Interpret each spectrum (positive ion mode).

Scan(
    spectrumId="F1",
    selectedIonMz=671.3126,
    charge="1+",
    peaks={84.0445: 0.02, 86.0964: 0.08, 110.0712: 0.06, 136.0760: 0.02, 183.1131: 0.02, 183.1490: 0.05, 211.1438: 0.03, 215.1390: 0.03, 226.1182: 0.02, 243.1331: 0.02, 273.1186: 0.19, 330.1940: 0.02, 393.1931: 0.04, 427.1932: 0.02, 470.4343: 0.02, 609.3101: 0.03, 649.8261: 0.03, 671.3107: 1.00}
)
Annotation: Low-mass fragments fit 110.0712 C5H8N3+, 86.0964 C5H12N+, 84.0445 C4H6NO+. Formula: undetermined. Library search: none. Observed at 2.7 min.

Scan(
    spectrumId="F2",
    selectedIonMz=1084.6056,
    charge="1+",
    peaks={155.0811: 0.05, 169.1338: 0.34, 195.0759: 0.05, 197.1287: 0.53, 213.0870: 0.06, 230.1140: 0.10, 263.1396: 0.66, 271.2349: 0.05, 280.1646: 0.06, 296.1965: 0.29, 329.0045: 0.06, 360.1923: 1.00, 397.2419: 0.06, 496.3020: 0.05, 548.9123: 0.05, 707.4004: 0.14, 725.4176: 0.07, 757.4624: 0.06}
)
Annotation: Tentatively CC(C)C(NC(=O)C(NC(=O)C1CCCN1C(=O)C(NC(=O)C(CCC(N)=O)NC(=O)C(N)C(C)O)C(C)O)C(C)C)C(=O)NC(C(=O)N1CCCC1C(=O)N1CCCC1C(=O)NC(Cc1ccccc1)C(=O)O)C(C)C or a related isomer (C52H81N11O14, [M+H]+). Likely class: Carboxylic acids and derivatives. Observed at 3.0 min.
Candidates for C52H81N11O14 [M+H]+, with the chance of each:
- 0.35 CC(C)C(NC(=O)C(NC(=O)C1CCCN1C(=O)C(NC(=O)C(CCC(N)=O)NC(=O)C(N)C(C)O)C(C)O)C(C)C)C(=O)NC(C(=O)N1CCCC1C(=O)N1CCCC1C(=O)NC(Cc1ccccc1)C(=O)O)C(C)C
- 0.65 other
Peaks:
- 155.0811 C7H11N2O2+
- 169.1338 C9H17N2O+
- 195.0759 C9H11N2O3+
- 197.1287 C10H17N2O2+
- 213.0870 C9H13N2O4+
- 263.1396 C14H19N2O3+
- 271.2349 C11H27N8+

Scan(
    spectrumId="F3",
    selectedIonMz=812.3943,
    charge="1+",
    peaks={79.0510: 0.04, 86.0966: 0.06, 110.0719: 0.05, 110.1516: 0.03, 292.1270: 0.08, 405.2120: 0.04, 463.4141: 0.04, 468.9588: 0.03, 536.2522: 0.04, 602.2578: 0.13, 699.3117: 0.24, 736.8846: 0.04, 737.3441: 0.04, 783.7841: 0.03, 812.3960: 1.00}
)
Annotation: Tentative composition C41H55N7NaO9+. This scan alone may not settle the call. Observed at 3.0 min.
Candidates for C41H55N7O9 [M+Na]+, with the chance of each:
- 0.34 CCC(C)C(NC(=O)C1CCCN1C(=O)CNC(=O)C1CCCN1C(=O)C(Cc1ccccc1)NC(=O)C1CCCN1C(=O)C(N)Cc1ccc(O)cc1)C(=O)O
- 0.66 other
Peaks:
- 86.0966 C5H12N+
- 110.0719 C5H8N3+
- 812.3960 precursor

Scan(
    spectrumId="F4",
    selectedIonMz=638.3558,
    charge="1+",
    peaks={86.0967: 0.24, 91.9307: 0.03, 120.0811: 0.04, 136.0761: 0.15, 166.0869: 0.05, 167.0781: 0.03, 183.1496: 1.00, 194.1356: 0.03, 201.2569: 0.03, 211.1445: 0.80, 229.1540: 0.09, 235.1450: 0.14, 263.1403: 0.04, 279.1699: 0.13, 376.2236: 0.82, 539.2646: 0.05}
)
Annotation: Likely formula C34H47N5O7 ([M+H]+, ion C34H48N5O7+). Likely class: Carboxylic acids and derivatives. Observed at 3.1 min.
Candidates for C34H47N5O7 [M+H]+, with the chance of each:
- 0.08 CC(C)CC(NC(=O)C1CCCN1C(=O)C(NC(=O)C(N)Cc1ccc(O)cc1)C(C)C)C(=O)NC(Cc1ccccc1)C(=O)O (in silico)
- 0.05 CCC(C)C(NC(=O)C1CCCN1C(=O)C(NC(=O)C(N)Cc1ccc(O)cc1)C(C)C)C(=O)NC(Cc1ccccc1)C(=O)O (in silico)
- 0.87 other
Peaks:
- 86.0967 C5H12N+
- 120.0811 C8H10N+
- 136.0761 C8H10NO+
- 166.0869 C9H12NO2+
- 183.1496 C10H19N2O+
- 211.1445 C11H19N2O2+
- 229.1540 C11H21N2O3+
- 235.1450 C13H19N2O2+
- 263.1403 C14H19N2O3+
- 279.1699 C15H23N2O3+
- 376.2236 C20H30N3O4+
- 539.2646 C32H35N4O4+ (C2H13NO3 lost)

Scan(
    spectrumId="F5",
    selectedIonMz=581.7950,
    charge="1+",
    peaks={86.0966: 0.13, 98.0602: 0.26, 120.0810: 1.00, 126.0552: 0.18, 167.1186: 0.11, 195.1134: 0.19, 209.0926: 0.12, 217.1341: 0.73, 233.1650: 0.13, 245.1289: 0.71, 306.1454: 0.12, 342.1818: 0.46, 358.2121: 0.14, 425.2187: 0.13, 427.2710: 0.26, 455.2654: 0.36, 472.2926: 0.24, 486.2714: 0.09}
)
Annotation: Low-mass fragments fit 167.1186 C9H15N2O+, 120.0810 C8H10N+, 86.0966 C5H12N+. Formula: undetermined. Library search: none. Observed at 3.1 min.

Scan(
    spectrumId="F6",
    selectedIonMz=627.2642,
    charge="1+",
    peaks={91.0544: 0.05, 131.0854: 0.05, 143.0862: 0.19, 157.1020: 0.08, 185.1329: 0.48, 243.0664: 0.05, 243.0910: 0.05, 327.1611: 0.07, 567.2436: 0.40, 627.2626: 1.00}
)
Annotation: Tentative composition C28H44NaO14+. Observed at 4.6 min.
Peaks:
- 91.0544 C7H7+
- 131.0854 C10H11+
- 143.0862 C11H11+
- 157.1020 C12H13+
- 185.1329 C14H17+
- 243.0664 C14H11O4+
- 327.1611 C20H23O4+
- 627.2626 precursor

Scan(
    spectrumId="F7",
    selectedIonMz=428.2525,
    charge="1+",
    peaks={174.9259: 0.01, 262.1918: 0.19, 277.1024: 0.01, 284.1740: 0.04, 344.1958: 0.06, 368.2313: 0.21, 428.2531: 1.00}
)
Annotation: Likely formula C22H35N3O4 ([M+Na]+, ion C22H35N3NaO4+). Observed at 4.8 min.
Peaks:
- 262.1918 C15H24N3O+ (C7H11NaO3 lost)
- 284.1740 C15H23N3NaO+ (C7H12O3 lost)
- 368.2313 C20H31N3NaO2+ (C2H4O2 lost)
- 428.2531 precursor

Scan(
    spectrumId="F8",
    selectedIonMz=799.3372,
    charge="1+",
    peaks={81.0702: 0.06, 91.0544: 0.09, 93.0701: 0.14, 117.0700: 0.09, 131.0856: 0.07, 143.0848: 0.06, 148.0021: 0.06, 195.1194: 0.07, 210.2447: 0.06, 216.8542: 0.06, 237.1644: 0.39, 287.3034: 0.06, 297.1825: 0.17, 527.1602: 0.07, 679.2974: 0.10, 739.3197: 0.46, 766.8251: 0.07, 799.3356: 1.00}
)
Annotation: Low-mass fragments fit 131.0856 C10H11+, 117.0700 C9H9+, 93.0701 C7H9+, 91.0544 C7H7+, 81.0702 C6H9+. Formula: undetermined. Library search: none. Observed at 4.9 min.

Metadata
Organism: Bacillus subtilis
Instrument: Q Exactive
Material: whole cells
Medium: LB
Title: Bacilus subtilis fungus interaction II
